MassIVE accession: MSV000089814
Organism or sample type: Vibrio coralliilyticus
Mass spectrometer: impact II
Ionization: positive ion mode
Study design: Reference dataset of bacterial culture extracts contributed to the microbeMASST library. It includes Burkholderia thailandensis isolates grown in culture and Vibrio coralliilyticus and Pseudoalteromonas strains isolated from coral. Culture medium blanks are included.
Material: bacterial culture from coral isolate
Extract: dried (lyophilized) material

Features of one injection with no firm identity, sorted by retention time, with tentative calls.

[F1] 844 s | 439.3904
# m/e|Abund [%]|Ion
439.390|100|C26H51N2O3+ precursor
380.317|16|C23H42NO3+ (loss of C3H9N)
265.254|6|C18H33O+
121.101|5|C9H13+
116.071|7|C5H10NO2+
97.102|12|C7H13+
83.086|12|C6H11+
81.070|4|C6H9+
69.070|4|C5H9+
Tentative composition C26H51N2O3+.

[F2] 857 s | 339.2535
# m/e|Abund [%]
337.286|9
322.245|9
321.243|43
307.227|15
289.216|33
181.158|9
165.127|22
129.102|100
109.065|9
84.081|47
Precursor loses H2O to 321.243, CH4O to 307.227. Low-mass fragments fit 84.081 C5H10N+. No formula scored well. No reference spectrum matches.

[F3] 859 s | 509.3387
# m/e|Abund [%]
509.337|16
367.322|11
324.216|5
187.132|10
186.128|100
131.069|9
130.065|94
Low-mass fragments fit 130.065 C9H8N+. Candidate ion formulas, none certain: C31H45N2O4+ 0.11. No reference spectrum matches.

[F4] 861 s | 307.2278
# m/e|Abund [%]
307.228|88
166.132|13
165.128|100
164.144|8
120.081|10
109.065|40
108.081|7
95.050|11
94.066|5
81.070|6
Candidate ion formulas, none certain: C19H31O3+ 0.58. If C19H31O3+: fragments: 165.128 C11H17O+, 109.065 C7H9O+, 95.050 C6H7O+, 81.070 C6H9+. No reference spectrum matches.

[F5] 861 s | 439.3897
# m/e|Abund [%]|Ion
439.390|100|C26H51N2O3+ precursor
380.319|14|C23H42NO3+ (loss of C3H9N)
265.254|6|C18H33O+
121.102|6|C9H13+
116.071|6|C5H10NO2+
97.102|15|C7H13+
95.085|7|C7H11+
83.086|11|C6H11+
71.049|5|C4H7O+
Tentative composition C26H51N2O3+.

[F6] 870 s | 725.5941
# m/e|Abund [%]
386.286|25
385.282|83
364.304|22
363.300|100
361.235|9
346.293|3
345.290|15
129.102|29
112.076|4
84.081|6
The ion at 363.300 would be the monomer if this is a proton-bound dimer. Low-mass fragments fit 84.081 C5H10N+. Candidate ion formulas, none certain: C42H82N2O5P+ 0.11. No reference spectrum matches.

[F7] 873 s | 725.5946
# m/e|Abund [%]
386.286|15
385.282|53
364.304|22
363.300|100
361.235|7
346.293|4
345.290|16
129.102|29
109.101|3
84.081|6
The ion at 363.300 would be the monomer if this is a proton-bound dimer. Low-mass fragments fit 84.081 C5H10N+. Candidate ion formulas, none certain: C42H82N2O5P+ 0.11. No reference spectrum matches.

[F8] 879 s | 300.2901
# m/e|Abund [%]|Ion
300.290|100|C18H38NO2+ precursor
283.264|16|C18H35O2+ (loss of NH3)
282.280|9|C18H36NO+ (loss of H2O)
239.239|4|
109.102|4|C8H13+
95.086|12|C7H11+
85.101|7|C6H13+
83.086|5|C6H11+
81.070|6|C6H9+
71.085|7|C5H11+
[M+H]+ of C18H37NO2; probably Palmitoylethanolamide, CCCCCCCCCCCCCCCC(=O)NCCO or a near isomer.
Ranked candidates for C18H37NO2 [M+H]+: 0.75 Palmitoylethanolamide, CCCCCCCCCCCCCCCC(=O)NCCO; 0.04 2-aminoethyl hexadecanoate, CCCCCCCCCCCCCCCC(=O)OCCN; 0.21 not listed

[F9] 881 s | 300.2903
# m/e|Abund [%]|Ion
300.290|100|C18H38NO2+ precursor
283.264|16|C18H35O2+ (loss of NH3)
282.280|14|C18H36NO+ (loss of H2O)
239.237|4|C16H31O+ (loss of C2H7NO)
109.102|5|C8H13+
95.086|13|C7H11+
85.101|7|C6H13+
83.085|4|C6H11+
81.070|6|C6H9+
71.085|6|C5H11+
[M+H]+ of C18H37NO2; probably Palmitoylethanolamide, CCCCCCCCCCCCCCCC(=O)NCCO or a near isomer. Class: Organonitrogen compounds.
Ranked candidates for C18H37NO2 [M+H]+: 0.75 Palmitoylethanolamide, CCCCCCCCCCCCCCCC(=O)NCCO; 0.04 2-aminoethyl hexadecanoate, CCCCCCCCCCCCCCCC(=O)OCCN; 0.21 not listed

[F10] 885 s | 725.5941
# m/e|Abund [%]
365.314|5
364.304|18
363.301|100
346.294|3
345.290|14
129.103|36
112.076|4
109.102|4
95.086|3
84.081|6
The ion at 363.301 would be the monomer if this is a proton-bound dimer. Low-mass fragments fit 84.081 C5H10N+. Candidate ion formulas, none certain: C42H82N2O5P+ 0.15. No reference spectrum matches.

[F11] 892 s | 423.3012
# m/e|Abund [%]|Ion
423.301|2|C27H39N2O2+ precursor
273.168|17|
272.165|87|C17H22NO2+
254.154|5|C17H20NO+
187.132|2|
186.128|16|C13H16N+
158.061|3|
144.082|2|
131.069|9|
130.065|100|C9H8N+
Tentative composition C27H39N2O2+.

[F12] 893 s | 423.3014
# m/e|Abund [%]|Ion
273.168|16|
272.165|91|C17H22NO2+
254.154|3|
187.131|3|
186.128|15|C13H16N+
158.060|5|C10H8NO+
156.081|2|
144.081|2|
131.069|10|
130.065|100|C9H8N+
Tentative composition C27H39N2O2+.

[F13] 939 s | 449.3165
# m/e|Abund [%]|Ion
449.316|100|C29H41N2O2+ precursor
306.244|9|C19H32NO2+
250.182|9|C15H24NO2+
235.123|32|C16H15N2+
214.160|26|C15H20N+
213.147|12|
212.144|87|C15H18N+
170.097|12|C12H12N+
144.081|14|C10H10N+
108.081|17|C7H10N+
Ion C29H41N2O2+, likely [M+H]+ of C29H40N2O2; structure open.

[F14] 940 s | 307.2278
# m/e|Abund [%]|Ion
307.227|100|C19H31O3+ precursor
251.164|11|C15H23O3+ (loss of C4H8)
250.181|7|
204.174|7|
165.128|10|C11H17O+
164.144|7|
120.081|6|
109.065|62|C7H9O+
95.086|9|C7H11+
81.070|5|C6H9+
Ion C19H31O3+, likely [M+H]+ of C19H30O3; structure open.
Ranked candidates for C19H30O3 [M+H]+: 0.13 9-(3-methyl-5-pentylfuran-2-yl)non-8-enoic acid, CCCCCc1cc(C)c(C=CCCCCCCC(=O)O)o1; 0.08 CCC=CC(CC)CC(C)Cc1cc(CC)c(CC(=O)O)o1; 0.79 not listed

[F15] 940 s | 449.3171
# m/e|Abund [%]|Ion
449.316|100|C29H41N2O2+ precursor
306.244|9|C19H32NO2+
250.180|12|C15H24NO2+
235.123|31|C16H15N2+
214.159|21|C15H20N+
212.144|92|C15H18N+
183.104|9|
170.097|11|C12H12N+
144.082|12|C10H10N+
108.081|17|C7H10N+
Ion C29H41N2O2+, likely [M+H]+ of C29H40N2O2; structure open.

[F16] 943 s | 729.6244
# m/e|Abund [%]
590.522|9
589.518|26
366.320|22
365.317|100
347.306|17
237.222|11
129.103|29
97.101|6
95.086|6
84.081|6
The ion at 365.317 would be the monomer if this is a proton-bound dimer. Low-mass fragments fit 97.101 C7H13+, 95.086 C7H11+, 84.081 C5H10N+. No formula scored well. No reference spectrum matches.

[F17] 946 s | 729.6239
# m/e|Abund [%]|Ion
590.521|8|
589.518|24|C38H69O4+
366.320|22|
365.316|100|C22H41N2O2+
347.306|16|C22H39N2O+
237.222|9|C16H29O+
129.102|27|C6H13N2O+
97.101|5|C7H13+
95.086|5|C7H11+
84.081|5|C5H10N+
Ion C44H81N4O4+, likely [2M+H]+ of C22H40N2O2; structure open. Another ion of the same compound would help confirm this.

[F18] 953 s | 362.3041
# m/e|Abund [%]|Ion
362.304|95|C21H41NNaO2+ precursor
347.306|35|
129.103|92|
112.076|15|C6H10NO+
108.044|31|
97.102|23|C7H13+
95.087|19|
84.081|100|C5H10N+
83.085|33|C6H11+
81.069|20|C6H9+
Tentatively the lipid NAE 19:1 (C21H41NO2, [M+Na]+). Another ion of the same compound would help confirm this.

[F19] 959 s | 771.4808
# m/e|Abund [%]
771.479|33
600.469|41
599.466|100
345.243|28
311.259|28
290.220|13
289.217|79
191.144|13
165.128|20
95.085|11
Low-mass fragments fit 95.085 C7H11+. No formula scored well. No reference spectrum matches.

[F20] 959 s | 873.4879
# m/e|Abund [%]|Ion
683.463|3|
465.261|7|
447.253|4|
339.290|3|
313.271|5|C19H37O3+
312.262|20|
311.258|100|C19H35O3+
237.222|3|
155.011|12|C3H8O5P+
121.101|2|
Ion C41H79O15P2+, likely [M+H]+ of C41H78O15P2; structure open.
Ranked candidates for C41H78O15P2 [M+H]+: 0.20 CCCCCCC=CCCCCCCCC(=O)OCC(O)COP(=O)(O)OCC(O)COP(=O)(O)OCC(O)COC(=O)CCCCCCCC=CCCCCCC; 0.80 not listed

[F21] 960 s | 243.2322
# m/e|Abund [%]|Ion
243.232|100|C15H31O2+ precursor
117.092|9|C6H13O2+
109.102|9|C8H13+
103.075|31|C5H11O2+
97.064|8|C6H9O+
95.086|11|C7H11+
89.060|28|
85.101|22|C6H13+
83.086|15|C6H11+
69.070|8|C5H9+
Tentatively the lipid FA 15:0 (C15H30O2, [M+H]+).

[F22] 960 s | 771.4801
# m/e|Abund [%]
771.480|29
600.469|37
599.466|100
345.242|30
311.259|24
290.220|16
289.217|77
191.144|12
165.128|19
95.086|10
Low-mass fragments fit 165.128 C11H17O+, 95.086 C7H11+. No formula scored well. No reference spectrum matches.

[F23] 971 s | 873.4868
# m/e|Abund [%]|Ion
684.466|2|
683.462|6|
465.260|9|
447.251|6|
339.289|3|
313.270|5|
312.262|19|
311.258|100|C19H35O3+
237.222|4|C16H29O+
155.010|15|C3H8O5P+
Ion C41H79O15P2+, likely [M+H]+ of C41H78O15P2; structure open.
Ranked candidates for C41H78O15P2 [M+H]+: 0.20 CCCCCCC=CCCCCCCCC(=O)OCC(O)COP(=O)(O)OCC(O)COP(=O)(O)OCC(O)COC(=O)CCCCCCCC=CCCCCCC; 0.80 not listed

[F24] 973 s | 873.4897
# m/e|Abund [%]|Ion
684.466|3|
683.463|6|
465.261|9|
447.251|6|
313.271|5|C19H37O3+
312.262|21|
311.258|100|C19H35O3+
237.221|4|C16H29O+
155.011|15|C3H8O5P+
135.117|2|
Ion C41H79O15P2+, likely [M+H]+ of C41H78O15P2; structure open.
Ranked candidates for C41H78O15P2 [M+H]+: 0.20 CCCCCCC=CCCCCCCCC(=O)OCC(O)COP(=O)(O)OCC(O)COP(=O)(O)OCC(O)COC(=O)CCCCCCCC=CCCCCCC; 0.80 not listed

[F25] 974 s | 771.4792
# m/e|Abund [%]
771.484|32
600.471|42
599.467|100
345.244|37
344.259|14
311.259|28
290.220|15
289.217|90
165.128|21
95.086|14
Low-mass fragments fit 95.086 C7H11+. No formula scored well. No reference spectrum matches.

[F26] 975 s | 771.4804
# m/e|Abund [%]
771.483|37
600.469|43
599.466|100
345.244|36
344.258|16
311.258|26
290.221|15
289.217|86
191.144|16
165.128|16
No formula scored well. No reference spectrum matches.

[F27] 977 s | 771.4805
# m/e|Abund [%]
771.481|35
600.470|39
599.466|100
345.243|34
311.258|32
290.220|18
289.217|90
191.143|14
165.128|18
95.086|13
Low-mass fragments fit 95.086 C7H11+. No formula scored well. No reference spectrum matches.

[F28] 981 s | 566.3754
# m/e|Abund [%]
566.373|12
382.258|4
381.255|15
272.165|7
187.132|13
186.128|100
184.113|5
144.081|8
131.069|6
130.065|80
Low-mass fragments fit 144.081 C10H10N+, 130.065 C9H8N+. No formula scored well. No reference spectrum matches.

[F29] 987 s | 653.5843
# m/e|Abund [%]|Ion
653.583|49|C39H77N2O5+ precursor
651.567|20|
366.299|4|
159.077|4|C6H11N2O3+
133.097|8|C5H13N2O2+
116.090|6|
116.071|18|C5H10NO2+
115.087|100|C5H11N2O+
97.102|3|
70.065|24|C4H8N+
Ion C39H77N2O5+, likely [M+H]+ of C39H76N2O5; structure open.
Ranked candidates for C39H76N2O5 [M+H]+: 0.15 CCCCCCCCCCCCCCCCC(=O)OC(CCCCCCCCCCCCCC)CC(=O)NC(CCCN)C(=O)O; 0.06 CC(C)CCCCCCCCCCCCCC(=O)OC(CCCCCCCCCCCC(C)C)CC(=O)NC(CCCN)C(=O)O (in silico); 0.03 CCCCCCCCCCCCCCCCC(=O)OC(CCCCCCCC)CCCCCCCC(=O)NC(CCCN)C(=O)O; 0.76 not listed

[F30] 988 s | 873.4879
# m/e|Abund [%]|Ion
684.469|3|
683.463|6|
465.262|8|
447.252|6|
339.290|6|C21H39O3+
313.273|8|C19H37O3+
312.262|21|
311.259|100|C19H35O3+
237.222|5|C16H29O+
155.010|22|C3H8O5P+
Ion C41H79O15P2+, likely [M+H]+ of C41H78O15P2; structure open. Class: Glycerophospholipids.
Ranked candidates for C41H78O15P2 [M+H]+: 0.20 CCCCCCC=CCCCCCCCC(=O)OCC(O)COP(=O)(O)OCC(O)COP(=O)(O)OCC(O)COC(=O)CCCCCCCC=CCCCCCC; 0.80 not listed

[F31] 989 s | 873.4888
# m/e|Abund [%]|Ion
683.463|6|C38H68O8P+
465.261|10|
447.249|6|
339.289|5|C21H39O3+
313.272|8|C19H37O3+
312.262|20|
311.258|100|C19H35O3+
237.222|5|C16H29O+
219.211|2|
155.010|22|C3H8O5P+
Ion C41H79O15P2+, likely [M+H]+ of C41H78O15P2; structure open.
Ranked candidates for C41H78O15P2 [M+H]+: 0.20 CCCCCCC=CCCCCCCCC(=O)OCC(O)COP(=O)(O)OCC(O)COP(=O)(O)OCC(O)COC(=O)CCCCCCCC=CCCCCCC; 0.80 not listed

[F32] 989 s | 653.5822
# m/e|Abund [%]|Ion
653.581|47|C39H77N2O5+ precursor
651.565|20|
366.301|5|C22H40NO3+
133.097|6|C5H13N2O2+
116.090|7|
116.071|20|C5H10NO2+
115.087|100|C5H11N2O+
109.101|3|
97.100|3|
70.065|29|C4H8N+
Ion C39H77N2O5+, likely [M+H]+ of C39H76N2O5; structure open.
Ranked candidates for C39H76N2O5 [M+H]+: 0.15 CCCCCCCCCCCCCCCCC(=O)OC(CCCCCCCCCCCCCC)CC(=O)NC(CCCN)C(=O)O; 0.06 CC(C)CCCCCCCCCCCCCC(=O)OC(CCCCCCCCCCCC(C)C)CC(=O)NC(CCCN)C(=O)O (in silico); 0.03 CCCCCCCCCCCCCCCCC(=O)OC(CCCCCCCC)CCCCCCCC(=O)NC(CCCN)C(=O)O; 0.76 not listed

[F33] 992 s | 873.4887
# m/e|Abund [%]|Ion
683.463|6|
465.261|11|
447.251|6|
339.289|7|C21H39O3+
313.273|11|C19H37O3+
312.261|18|
311.258|100|C19H35O3+
237.222|5|C16H29O+
155.010|24|C3H8O5P+
121.101|3|
Ion C41H79O15P2+, likely [M+H]+ of C41H78O15P2; structure open.
Ranked candidates for C41H78O15P2 [M+H]+: 0.20 CCCCCCC=CCCCCCCCC(=O)OCC(O)COP(=O)(O)OCC(O)COP(=O)(O)OCC(O)COC(=O)CCCCCCCC=CCCCCCC; 0.80 not listed

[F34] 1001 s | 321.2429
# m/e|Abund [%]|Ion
321.242|100|C20H33O3+ precursor
289.217|7|C19H29O2+ (loss of CH4O)
265.180|6|C16H25O3+ (loss of C4H8)
165.127|10|C11H17O+
121.101|5|C9H13+
119.086|4|C9H11+
109.065|42|C7H9O+
95.086|7|C7H11+
93.070|5|C7H9+
81.069|7|C6H9+
Ion C20H33O3+, likely [M+H]+ of C20H32O3; structure open.
